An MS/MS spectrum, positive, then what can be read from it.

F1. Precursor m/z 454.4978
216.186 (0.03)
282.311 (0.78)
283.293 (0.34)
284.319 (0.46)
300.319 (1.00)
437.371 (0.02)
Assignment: Ion formula C30H64NO+; adduct and structure open. This scan alone may not settle the call. Much of the strong signal is not assigned to this ion. tR 4134 s.

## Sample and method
Source: Homo sapiens
Acquired on: LTQ Orbitrap Velos
Method: lipidomics, positive mode
Treatment: icMERS-CoV infection
Time: 18 hours
Material: Calu-3 2B4 cells
Project: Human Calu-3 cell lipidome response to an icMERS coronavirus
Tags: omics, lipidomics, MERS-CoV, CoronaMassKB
